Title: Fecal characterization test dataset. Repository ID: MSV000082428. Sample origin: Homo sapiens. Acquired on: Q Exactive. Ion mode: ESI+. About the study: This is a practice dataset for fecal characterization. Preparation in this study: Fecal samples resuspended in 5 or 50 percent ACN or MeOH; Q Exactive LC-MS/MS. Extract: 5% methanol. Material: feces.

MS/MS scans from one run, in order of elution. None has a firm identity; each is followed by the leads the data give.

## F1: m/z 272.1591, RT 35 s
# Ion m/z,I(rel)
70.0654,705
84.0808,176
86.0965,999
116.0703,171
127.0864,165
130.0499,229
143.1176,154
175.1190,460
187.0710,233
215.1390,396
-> Tentative composition C12H22N3O4+.
Peaks: 70.0654 = C4H8N+; 84.0808 = C5H10N+; 86.0965 = C5H12N+; 116.0703 = C5H10NO2+; 127.0864 = C6H11N2O+; 130.0499 = C5H8NO3+; 143.1176 = C7H15N2O+; 187.0710 = C7H11N2O4+; 215.1390 = C10H19N2O3+

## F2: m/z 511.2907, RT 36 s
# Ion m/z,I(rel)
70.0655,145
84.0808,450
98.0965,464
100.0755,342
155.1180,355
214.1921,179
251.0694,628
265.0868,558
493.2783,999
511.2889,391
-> C28H39N4O5+; most likely C28H38N4O5 as [M+H]+. No structure assigned.
Peaks: 70.0655 = C4H8N+; 84.0808 = C5H10N+; 98.0965 = C6H12N+; 100.0755 = C5H10NO+; 155.1180 = C8H15N2O+; 214.1921 = C11H24N3O+; 251.0694 = C16H11O3+; 265.0868 = C17H13O3+; 511.2889 = precursor

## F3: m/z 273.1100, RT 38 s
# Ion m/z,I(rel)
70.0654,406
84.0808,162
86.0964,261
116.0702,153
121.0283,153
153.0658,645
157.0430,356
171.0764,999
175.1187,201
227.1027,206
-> By mass alone: 171.0764 C7H11N2O3+, 153.0658 C7H9N2O2+, 116.0702 C5H10NO2+, 86.0964 C5H12N+, 84.0808 C5H10N+, 70.0654 C4H8N+.

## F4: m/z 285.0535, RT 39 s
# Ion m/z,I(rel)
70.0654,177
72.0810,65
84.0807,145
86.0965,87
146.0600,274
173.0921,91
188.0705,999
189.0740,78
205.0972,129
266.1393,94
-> [M+H]+ of C11H12N2O5S, probably 3-(1H-indol-3-yl)-2-(sulfoamino)propanoic acid, O=C(O)C(Cc1c[nH]c2ccccc12)NS(=O)(=O)O.
Candidates for C11H12N2O5S [M+H]+, with the chance of each: 3-(1H-indol-3-yl)-2-(sulfoamino)propanoic acid, O=C(O)C(Cc1c[nH]c2ccccc12)NS(=O)(=O)O (0.72); something else (0.28)
Peaks: 70.0654 = C4H8N+; 84.0807 = C5H10N+; 146.0600 = C9H8NO+; 188.0705 = C11H10NO2+ (*C(Cc1c[nH]c2ccccc12)C(=O)O); 205.0972 = C11H13N2O2+ (*NC(Cc1c[nH]c2ccccc12)C(=O)O)

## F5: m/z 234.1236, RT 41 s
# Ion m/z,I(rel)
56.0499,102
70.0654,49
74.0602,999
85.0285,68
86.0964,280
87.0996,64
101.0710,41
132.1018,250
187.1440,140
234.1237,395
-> Tentative composition C12H16N3O2+. The call may need more than this one scan.
Peaks: 56.0499 = C3H6N+; 70.0654 = C4H8N+; 74.0602 = C3H8NO+; 85.0285 = C4H5O2+; 86.0964 = C5H12N+; 101.0710 = C4H9N2O+; 234.1237 = precursor

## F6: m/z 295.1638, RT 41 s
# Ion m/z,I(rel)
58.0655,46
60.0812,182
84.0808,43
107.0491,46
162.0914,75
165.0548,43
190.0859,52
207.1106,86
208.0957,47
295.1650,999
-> C15H23N2O4+; most likely C15H23N2O4 as [M]+. No structure assigned.
Candidates for C15H23N2O4 [M]+, with the chance of each: CC(C(=O)NC(Cc1ccc(O)cc1)C(=O)O)[N+](C)(C)C (in silico) (0.22); something else (0.78)
Peaks: 58.0655 = C3H8N+; 60.0812 = C3H10N+; 84.0808 = C5H10N+; 107.0491 = C7H7O+; 162.0914 = C10H12NO+; 165.0548 = C9H9O3+; 190.0859 = C11H12NO2+; 295.1650 = precursor

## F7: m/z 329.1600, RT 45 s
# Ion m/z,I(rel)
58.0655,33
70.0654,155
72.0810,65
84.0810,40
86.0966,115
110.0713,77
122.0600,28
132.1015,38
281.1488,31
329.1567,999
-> By mass alone: 132.1015 C6H14NO2+, 122.0600 C7H8NO+, 110.0713 C5H8N3+, 86.0966 C5H12N+, 84.0810 C5H10N+, 72.0810 C4H10N+, 70.0654 C4H8N+, 58.0655 C3H8N+. Tentative formulas, best first: C17H21N4O3+, score 0.40.

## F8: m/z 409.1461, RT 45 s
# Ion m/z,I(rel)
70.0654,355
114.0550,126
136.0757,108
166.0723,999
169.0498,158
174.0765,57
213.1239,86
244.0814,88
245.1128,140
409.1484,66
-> By mass alone: 169.0498 C8H9O4+, 166.0723 C6H8N5O+, 136.0757 C8H10NO+, 114.0550 C5H8NO2+, 70.0654 C4H8N+. Tentative formulas, best first: C16H21N6O7+, score 0.36.

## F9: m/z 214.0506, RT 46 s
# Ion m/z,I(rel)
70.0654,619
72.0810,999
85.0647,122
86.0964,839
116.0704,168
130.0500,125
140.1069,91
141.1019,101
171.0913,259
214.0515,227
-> Tentatively N-acetyl-dl-methionine, CSCCC(NC(C)=O)C(=O)O (C7H13NO3S, [M+Na]+). The call may need more than this one scan.
Candidates for C7H13NO3S [M+Na]+, with the chance of each: N-acetyl-dl-methionine, CSCCC(NC(C)=O)C(=O)O (0.50); something else (0.50)
Peaks: 70.0654 = C4H8N+; 72.0810 = C4H10N+; 85.0647 = C5H9O+; 86.0964 = C5H12N+; 116.0704 = C5H10NO2+; 130.0500 = C5H8NO3+; 214.0515 = precursor

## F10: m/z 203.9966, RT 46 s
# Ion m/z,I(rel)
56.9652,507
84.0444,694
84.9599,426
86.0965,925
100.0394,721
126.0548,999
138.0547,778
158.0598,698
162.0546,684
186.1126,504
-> By mass alone: 100.0394 C4H6NO2+, 84.0444 C4H6NO+.

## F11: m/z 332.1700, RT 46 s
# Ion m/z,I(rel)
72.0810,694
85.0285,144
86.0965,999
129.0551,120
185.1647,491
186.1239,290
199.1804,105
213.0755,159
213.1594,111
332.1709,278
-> Tentative composition C15H26NO7+. The call may need more than this one scan.
Peaks: 72.0810 = C4H10N+; 85.0285 = C4H5O2+; 86.0965 = C5H12N+; 129.0551 = C6H9O3+; 213.0755 = C10H13O5+; 332.1709 = precursor

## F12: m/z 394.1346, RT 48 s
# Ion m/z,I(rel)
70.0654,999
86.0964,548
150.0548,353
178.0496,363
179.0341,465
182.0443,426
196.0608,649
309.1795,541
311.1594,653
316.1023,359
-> By mass alone: 86.0964 C5H12N+, 70.0654 C4H8N+.

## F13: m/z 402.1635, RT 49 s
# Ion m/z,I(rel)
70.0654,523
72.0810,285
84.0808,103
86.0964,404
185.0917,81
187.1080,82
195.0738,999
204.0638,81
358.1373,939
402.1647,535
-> C18H25N3NaO6+; most likely C18H25N3O6 as [M+Na]+. No structure assigned. Another ion of the same compound would help confirm this.
Peaks: 70.0654 = C4H8N+; 72.0810 = C4H10N+; 84.0808 = C5H10N+; 86.0964 = C5H12N+; 185.0917 = C8H13N2O3+; 187.1080 = C8H15N2O3+; 195.0738 = C7H12N2NaO3+; 204.0638 = C9H11NNaO3+; 358.1373 = C16H21N3NaO5+; 402.1647 = precursor

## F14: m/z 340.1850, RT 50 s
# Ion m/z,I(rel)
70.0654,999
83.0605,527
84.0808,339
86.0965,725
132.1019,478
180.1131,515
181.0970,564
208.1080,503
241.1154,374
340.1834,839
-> By mass alone: 132.1019 C6H14NO2+, 86.0965 C5H12N+, 84.0808 C5H10N+, 83.0605 C4H7N2+, 70.0654 C4H8N+.

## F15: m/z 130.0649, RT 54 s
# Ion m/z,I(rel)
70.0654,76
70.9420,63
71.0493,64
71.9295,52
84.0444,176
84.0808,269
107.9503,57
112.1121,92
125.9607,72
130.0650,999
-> Tentative composition C9H8N+. This scan alone may not settle the call.

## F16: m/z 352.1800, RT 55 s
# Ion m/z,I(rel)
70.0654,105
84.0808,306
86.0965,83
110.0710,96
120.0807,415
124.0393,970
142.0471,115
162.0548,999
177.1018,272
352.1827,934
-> By mass alone: 124.0393 C6H6NO2+, 120.0807 C8H10N+, 110.0710 C5H8N3+, 86.0965 C5H12N+, 84.0808 C5H10N+, 70.0654 C4H8N+.

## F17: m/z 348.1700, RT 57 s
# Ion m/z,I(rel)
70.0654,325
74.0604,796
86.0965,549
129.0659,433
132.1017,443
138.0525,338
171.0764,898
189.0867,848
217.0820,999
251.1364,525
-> By mass alone: 171.0764 C7H11N2O3+, 132.1017 C6H14NO2+, 129.0659 C5H9N2O2+, 86.0965 C5H12N+, 74.0604 C3H8NO+, 70.0654 C4H8N+.

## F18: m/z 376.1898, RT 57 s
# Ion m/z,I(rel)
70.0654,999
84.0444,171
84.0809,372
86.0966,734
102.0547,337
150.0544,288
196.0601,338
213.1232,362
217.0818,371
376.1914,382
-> Tentative formulas, best first: C16H30N3O5S+, score 0.52. Top candidate: [M+H]+ of C16H29N3O5S. Assuming C16H30N3O5S+: fragment formulas: 217.0818 C8H13N2O5+, 213.1232 C10H17N2O3+, 196.0601 C9H10NO4+, 150.0544 C8H8NO2+, 102.0547 C4H8NO2+, 86.0966 C5H12N+, 84.0809 C5H10N+, 84.0444 C4H6NO+, 70.0654 C4H8N+.

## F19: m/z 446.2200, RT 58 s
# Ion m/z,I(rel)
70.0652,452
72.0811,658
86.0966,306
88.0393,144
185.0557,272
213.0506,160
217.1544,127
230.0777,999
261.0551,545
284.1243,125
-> By mass alone: 88.0393 C3H6NO2+, 86.0966 C5H12N+, 72.0811 C4H10N+, 70.0652 C4H8N+.

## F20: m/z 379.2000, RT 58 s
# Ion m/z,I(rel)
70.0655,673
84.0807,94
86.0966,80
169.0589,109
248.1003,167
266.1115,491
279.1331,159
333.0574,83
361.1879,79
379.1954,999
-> By mass alone: 86.0966 C5H12N+, 84.0807 C5H10N+, 70.0655 C4H8N+.

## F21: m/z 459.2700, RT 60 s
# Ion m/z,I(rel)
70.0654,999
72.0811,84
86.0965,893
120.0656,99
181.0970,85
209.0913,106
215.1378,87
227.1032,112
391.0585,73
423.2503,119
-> Neutral losses: 2 H2O to 423.2503. By mass alone: 120.0656 C4H10NO3+, 86.0965 C5H12N+, 72.0811 C4H10N+, 70.0654 C4H8N+. Tentative formulas, best first: C22H39N2O8+, score 0.27.

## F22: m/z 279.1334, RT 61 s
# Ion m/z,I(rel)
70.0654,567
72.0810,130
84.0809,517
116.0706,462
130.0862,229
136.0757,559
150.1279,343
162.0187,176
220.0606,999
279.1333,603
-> Tentative composition C14H19N2O4+. Likely class: Carboxylic acids and derivatives.
Peaks: 70.0654 = C4H8N+; 72.0810 = C4H10N+; 84.0809 = C5H10N+; 116.0706 = C5H10NO2+; 130.0862 = C6H12NO2+; 136.0757 = C8H10NO+; 150.1279 = C10H16N+; 220.0606 = C11H10NO4+; 279.1333 = precursor

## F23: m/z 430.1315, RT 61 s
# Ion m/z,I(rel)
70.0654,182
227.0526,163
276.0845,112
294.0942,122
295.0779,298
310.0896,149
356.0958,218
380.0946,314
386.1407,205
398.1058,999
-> C16H25NNaO11+; most likely C16H25NO11 as [M+Na]+. No structure assigned.
Candidates for C16H25NO11 [M+Na]+, with the chance of each: COC1(C(=O)O)CC(O)C(NC(C)=O)C(C(OC(C)=O)C(O)COC(C)=O)O1 (in silico) (0.06); COC1(C(=O)O)CC(OC(C)=O)C(NC(C)=O)C(C(O)C(O)COC(C)=O)O1 (0.05); something else (0.89)
Peaks: 70.0654 = C4H8N+; 227.0526 = C8H12NaO6+; 276.0845 = C12H15NNaO5+; 294.0942 = C12H17NNaO6+; 295.0779 = C12H16NaO7+; 310.0896 = C12H17NNaO7+; 356.0958 = C13H19NNaO9+; 386.1407 = C15H25NNaO9+; 398.1058 = C15H21NNaO10+

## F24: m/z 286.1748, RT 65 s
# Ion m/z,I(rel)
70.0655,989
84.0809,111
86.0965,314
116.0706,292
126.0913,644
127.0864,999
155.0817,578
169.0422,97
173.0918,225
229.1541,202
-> C13H24N3O4+; most likely C13H23N3O4 as [M+H]+. No structure assigned.
Peaks: 70.0655 = C4H8N+; 84.0809 = C5H10N+; 86.0965 = C5H12N+; 116.0706 = C5H10NO2+; 126.0913 = C7H12NO+; 127.0864 = C6H11N2O+; 155.0817 = C7H11N2O2+; 173.0918 = C7H13N2O3+; 229.1541 = C11H21N2O3+

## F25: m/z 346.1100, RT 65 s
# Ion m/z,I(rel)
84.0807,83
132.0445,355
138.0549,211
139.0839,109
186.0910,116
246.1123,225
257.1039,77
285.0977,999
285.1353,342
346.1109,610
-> By mass alone: 138.0549 C7H8NO2+, 84.0807 C5H10N+.

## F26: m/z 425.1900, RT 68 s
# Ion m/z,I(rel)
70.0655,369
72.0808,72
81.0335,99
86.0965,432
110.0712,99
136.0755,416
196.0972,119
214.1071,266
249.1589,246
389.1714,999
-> C20H29N2O8+; most likely C20H28N2O8 as [M+H]+. No structure assigned. This scan alone may not settle the call.
Candidates for C20H28N2O8 [M+H]+, with the chance of each: O=C(O)C(Cc1ccccc1)NC(=O)C1CCCN1CC(=O)C(O)C(O)C(O)CO (in silico) (0.07); O=C(O)C(Cc1ccccc1)NC(=O)C1CCCN1CC1(O)OC(CO)C(O)C1O (in silico) (0.06); something else (0.87)
Peaks: 70.0655 = C4H8N+; 72.0808 = C4H10N+; 81.0335 = C5H5O+; 86.0965 = C5H12N+; 136.0755 = C8H10NO+; 196.0972 = C10H14NO3+; 214.1071 = C10H16NO4+; 249.1589 = C14H21N2O2+; 389.1714 = C20H25N2O6+

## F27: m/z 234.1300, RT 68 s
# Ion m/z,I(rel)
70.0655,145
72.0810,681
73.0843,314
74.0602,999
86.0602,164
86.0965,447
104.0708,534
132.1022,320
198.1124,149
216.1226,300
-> By mass alone: 72.0810 C4H10N+, 70.0655 C4H8N+.

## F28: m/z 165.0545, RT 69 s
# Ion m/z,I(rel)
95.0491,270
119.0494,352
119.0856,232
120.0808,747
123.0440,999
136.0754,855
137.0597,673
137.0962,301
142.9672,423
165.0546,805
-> Neutral losses: CO to 137.0597, C2H2O to 123.0440, CH2O2 to 119.0494. By mass alone: 123.0440 C7H7O2+, 95.0491 C6H7O+.

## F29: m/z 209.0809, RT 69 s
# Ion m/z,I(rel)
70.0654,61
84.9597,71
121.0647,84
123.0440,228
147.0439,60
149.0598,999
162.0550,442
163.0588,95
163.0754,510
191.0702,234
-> C11H13O4+; most likely C11H12O4 as [M+H]+. No structure assigned.
Candidates for C11H12O4 [M+H]+, with the chance of each: 5-(3,4-Dihydroxybenzyl)-4,5-dihydrofuran-2(3H)-one, O=C1CCC(Cc2ccc(O)c(O)c2)O1 (0.25); 5-(3',5'-dihydroxyphenyl)-gamma-valerolactone, O=C1CCC(Cc2cc(O)cc(O)c2)O1 (0.08); something else (0.67)
Peaks: 121.0647 = C8H9O+; 123.0440 = C7H7O2+; 147.0439 = C9H7O2+; 149.0598 = C9H9O2+; 163.0754 = C10H11O2+; 191.0702 = C11H11O3+

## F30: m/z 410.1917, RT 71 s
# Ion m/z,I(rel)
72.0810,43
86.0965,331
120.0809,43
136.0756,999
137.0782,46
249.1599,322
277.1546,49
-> C19H28N3O7+; most likely C19H27N3O7 as [M+H]+. No structure assigned.
Candidates for C19H27N3O7 [M+H]+, with the chance of each: Leu-Tyr-Asp, CC(C)CC(N)C(=O)NC(Cc1ccc(O)cc1)C(=O)NC(CC(=O)O)C(=O)O (0.13); Tyr-Leu-Asp, CC(C)CC(NC(=O)C(N)Cc1ccc(O)cc1)C(=O)NC(CC(=O)O)C(=O)O (0.04); something else (0.83)
Peaks: 72.0810 = C4H10N+; 86.0965 = C5H12N+; 120.0809 = C8H10N+; 136.0756 = C8H10NO+; 249.1599 = C14H21N2O2+; 277.1546 = C15H21N2O3+

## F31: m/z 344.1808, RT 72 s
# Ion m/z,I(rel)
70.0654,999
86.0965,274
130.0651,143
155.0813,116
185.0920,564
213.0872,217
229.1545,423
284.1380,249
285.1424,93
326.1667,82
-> [M+H]+ of C15H25N3O6; a weak lead is Asp-Pro-Ile, CCC(C)C(NC(=O)C1CCCN1C(=O)C(N)CC(=O)O)C(=O)O or something close to it.
Candidates for C15H25N3O6 [M+H]+, with the chance of each: Asp-Pro-Ile, CCC(C)C(NC(=O)C1CCCN1C(=O)C(N)CC(=O)O)C(=O)O (0.24); Asp-Pro-Leu, CC(C)CC(NC(=O)C1CCCN1C(=O)C(N)CC(=O)O)C(=O)O (0.16); something else (0.60)
Peaks: 70.0654 = C4H8N+; 86.0965 = C5H12N+; 130.0651 = C9H8N+; 155.0813 = C7H11N2O2+; 185.0920 = C8H13N2O3+; 213.0872 = C9H13N2O4+; 229.1545 = C11H21N2O3+

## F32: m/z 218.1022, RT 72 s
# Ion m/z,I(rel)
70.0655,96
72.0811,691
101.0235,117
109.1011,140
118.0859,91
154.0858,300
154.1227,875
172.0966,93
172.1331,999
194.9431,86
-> Composition C9H16NO5+; not identified further.

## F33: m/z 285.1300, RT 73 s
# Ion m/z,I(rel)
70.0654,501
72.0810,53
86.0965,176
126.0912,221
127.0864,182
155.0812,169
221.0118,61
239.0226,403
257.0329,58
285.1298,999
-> By mass alone: 155.0812 C7H11N2O2+, 127.0864 C6H11N2O+, 72.0810 C4H10N+, 70.0654 C4H8N+.

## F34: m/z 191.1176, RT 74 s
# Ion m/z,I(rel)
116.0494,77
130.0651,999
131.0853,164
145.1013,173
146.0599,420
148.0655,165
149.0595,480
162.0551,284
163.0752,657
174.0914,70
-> Composition C11H15N2O+; not identified further.
